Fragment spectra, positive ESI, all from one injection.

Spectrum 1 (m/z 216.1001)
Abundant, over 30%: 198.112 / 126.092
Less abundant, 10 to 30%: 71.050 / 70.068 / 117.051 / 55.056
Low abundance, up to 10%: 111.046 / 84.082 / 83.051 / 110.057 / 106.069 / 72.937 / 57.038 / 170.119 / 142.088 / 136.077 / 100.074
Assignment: Ion formula C11H15NNaO2+; adduct and structure open. Another ion of the same compound would help confirm this. Retention 31.1 min.

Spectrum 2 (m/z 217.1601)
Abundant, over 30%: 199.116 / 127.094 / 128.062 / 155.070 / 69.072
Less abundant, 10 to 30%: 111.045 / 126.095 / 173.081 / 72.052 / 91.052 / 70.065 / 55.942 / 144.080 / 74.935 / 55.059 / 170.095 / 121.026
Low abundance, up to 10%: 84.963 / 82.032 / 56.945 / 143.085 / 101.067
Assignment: Fragments with one fitting formula: 143.085 C11H11+. Retention 31.1 min.

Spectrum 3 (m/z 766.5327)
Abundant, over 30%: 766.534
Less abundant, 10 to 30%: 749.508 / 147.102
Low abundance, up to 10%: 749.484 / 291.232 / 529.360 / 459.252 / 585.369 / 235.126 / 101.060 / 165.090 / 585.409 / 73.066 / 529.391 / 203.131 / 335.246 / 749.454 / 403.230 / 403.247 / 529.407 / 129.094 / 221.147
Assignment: Losses from the precursor: NH3 to 749.508. Fragments with one fitting formula: 147.102 C7H15O3+. Retention 31.0 min.

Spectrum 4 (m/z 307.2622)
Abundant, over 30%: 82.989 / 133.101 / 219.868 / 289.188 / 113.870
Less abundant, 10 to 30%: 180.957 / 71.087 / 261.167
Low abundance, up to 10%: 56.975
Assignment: Fragments with one fitting formula: 133.101 C10H13+, 71.087 C5H11+. Retention 31.1 min.

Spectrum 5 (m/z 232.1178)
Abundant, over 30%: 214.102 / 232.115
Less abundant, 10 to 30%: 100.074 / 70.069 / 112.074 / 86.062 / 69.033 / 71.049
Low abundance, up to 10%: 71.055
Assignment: Ion formula probably C10H18NO5+. The call may need more than this one scan. Retention 31.3 min.

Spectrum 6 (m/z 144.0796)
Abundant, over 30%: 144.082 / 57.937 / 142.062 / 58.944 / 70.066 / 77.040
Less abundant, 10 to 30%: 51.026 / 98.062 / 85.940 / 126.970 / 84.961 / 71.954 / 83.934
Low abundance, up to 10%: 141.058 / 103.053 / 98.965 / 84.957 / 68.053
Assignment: Fragments with one fitting formula: 77.040 C6H5+, 70.066 C4H8N+. Retention 31.2 min.

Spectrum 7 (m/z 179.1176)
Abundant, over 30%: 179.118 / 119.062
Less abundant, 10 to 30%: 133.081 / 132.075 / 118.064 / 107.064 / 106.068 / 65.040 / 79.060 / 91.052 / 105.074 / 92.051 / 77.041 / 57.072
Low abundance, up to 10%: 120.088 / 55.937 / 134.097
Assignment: Losses from the precursor: CH3NO to 134.097. Fragments with one fitting formula: 134.097 C9H12N+, 92.051 C6H6N+. Retention 31.2 min.

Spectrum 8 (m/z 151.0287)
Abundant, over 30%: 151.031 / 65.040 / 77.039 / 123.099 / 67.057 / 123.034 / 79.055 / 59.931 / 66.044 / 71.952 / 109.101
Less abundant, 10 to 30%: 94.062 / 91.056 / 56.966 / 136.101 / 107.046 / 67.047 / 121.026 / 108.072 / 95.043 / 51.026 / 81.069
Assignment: Losses from the precursor: CO to 123.034. Fragments with one fitting formula: 77.039 C6H5+. Retention 31.0 min.

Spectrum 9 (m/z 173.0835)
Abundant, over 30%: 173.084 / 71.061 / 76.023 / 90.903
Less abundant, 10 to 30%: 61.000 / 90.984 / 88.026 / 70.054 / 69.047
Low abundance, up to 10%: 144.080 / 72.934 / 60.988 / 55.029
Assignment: Fragments with one fitting formula: 71.061 C3H7N2+, 55.029 C2H3N2+. Retention 31.3 min.

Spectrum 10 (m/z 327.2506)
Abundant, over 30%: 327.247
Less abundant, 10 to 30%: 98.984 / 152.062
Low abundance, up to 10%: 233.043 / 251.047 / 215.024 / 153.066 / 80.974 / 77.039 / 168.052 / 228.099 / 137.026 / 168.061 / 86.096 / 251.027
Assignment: Fragments with one fitting formula: 86.096 C5H12N+, 77.039 C6H5+. Retention 31.3 min.

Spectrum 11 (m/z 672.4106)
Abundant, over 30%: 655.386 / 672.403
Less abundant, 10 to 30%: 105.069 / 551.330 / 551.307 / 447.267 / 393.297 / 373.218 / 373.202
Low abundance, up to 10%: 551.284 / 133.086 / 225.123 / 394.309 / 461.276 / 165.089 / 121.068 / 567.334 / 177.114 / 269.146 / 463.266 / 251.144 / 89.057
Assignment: Losses from the precursor: NH3 to 655.386. Retention 31.0 min.

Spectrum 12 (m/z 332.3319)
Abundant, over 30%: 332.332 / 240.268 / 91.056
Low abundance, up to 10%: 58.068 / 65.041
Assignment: Ion formula C23H42N+; adduct and structure open. This scan alone may not settle the call. Retention 31.1 min.

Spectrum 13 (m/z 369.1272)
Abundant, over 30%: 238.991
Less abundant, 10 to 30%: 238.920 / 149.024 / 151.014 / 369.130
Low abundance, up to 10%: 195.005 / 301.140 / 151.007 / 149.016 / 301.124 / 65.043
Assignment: Candidate ion formulas, none certain: C14H22N2NaO8+, score 0.14. Retention 31.0 min.

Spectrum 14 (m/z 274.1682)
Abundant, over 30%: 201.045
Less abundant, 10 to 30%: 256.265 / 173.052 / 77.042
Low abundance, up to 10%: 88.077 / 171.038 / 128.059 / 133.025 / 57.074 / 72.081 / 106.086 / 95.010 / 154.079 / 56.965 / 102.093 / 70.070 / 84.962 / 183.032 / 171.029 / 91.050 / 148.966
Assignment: Fragments with one fitting formula: 88.077 C4H10NO+, 72.081 C4H10N+. Retention 31.1 min.

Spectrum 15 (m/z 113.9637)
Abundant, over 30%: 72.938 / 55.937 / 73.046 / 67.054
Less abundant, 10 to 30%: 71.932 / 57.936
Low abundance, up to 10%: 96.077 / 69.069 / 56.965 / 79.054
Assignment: Reads as inorganic or metal-containing ion. Estimated probability 0.80. Retention 31.2 min.

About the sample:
Source given for the study: vinegar
Instrument: Agilent 5977B,  TripleTOF5600
Material: commercial vinegar
Title: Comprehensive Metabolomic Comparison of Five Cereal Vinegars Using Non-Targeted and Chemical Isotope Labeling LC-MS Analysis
